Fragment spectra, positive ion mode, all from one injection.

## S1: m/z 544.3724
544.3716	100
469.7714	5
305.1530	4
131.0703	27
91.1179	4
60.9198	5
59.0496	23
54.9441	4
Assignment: C29H51N3NaO5+; most likely C29H51N3O5 as [M+Na]+. No structure assigned. Another ion of the same compound would help confirm this. RT = 262 s.
Fragment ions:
  544.3716 precursor
  131.0703 C6H11O3+
  59.0496 C3H7O+

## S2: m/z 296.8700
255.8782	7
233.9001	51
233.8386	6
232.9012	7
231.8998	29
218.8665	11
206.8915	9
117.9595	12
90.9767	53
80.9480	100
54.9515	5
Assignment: Likely inorganic or metal-containing ion. RT = 713 s

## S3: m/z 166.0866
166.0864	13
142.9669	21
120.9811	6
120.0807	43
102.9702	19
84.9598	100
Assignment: Ion formula C9H12NO2+; adduct and structure open. Much of the strong signal is not assigned to this ion. RT = 185 s

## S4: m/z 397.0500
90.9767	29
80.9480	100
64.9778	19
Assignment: Likely inorganic or metal-containing ion. RT = 241 s

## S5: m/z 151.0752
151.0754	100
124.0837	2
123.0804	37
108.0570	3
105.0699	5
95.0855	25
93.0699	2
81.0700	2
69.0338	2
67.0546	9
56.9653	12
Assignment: C9H11O2+; most likely C9H10O2 as [M+H]+. No structure assigned. RT = 254 s.
Ranked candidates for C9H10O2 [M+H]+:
  2-Ethyl-4-(2-furanyl)-2-propenal, CCC(C=O)=Cc1ccco1, p=0.12
  2-methyl-3-(3-methylfuran-2-yl)prop-2-enal, CC(C=O)=Cc1occc1C, p=0.06
  none of these, p=0.82
Fragment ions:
  151.0754 precursor
  123.0804 C8H11O+
  105.0699 C8H9+
  95.0855 C7H11+
  93.0699 C7H9+
  81.0700 C6H9+
  69.0338 C4H5O+
  67.0546 C5H7+

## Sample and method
Species: Rattus
Acquired on: Q Exactive
Preparation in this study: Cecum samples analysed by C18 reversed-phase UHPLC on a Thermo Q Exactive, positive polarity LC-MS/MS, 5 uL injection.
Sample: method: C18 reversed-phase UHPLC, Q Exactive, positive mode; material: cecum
Study: SEED - Rat Cecum
Tags: SEED, CMI, rat, cecum
Repository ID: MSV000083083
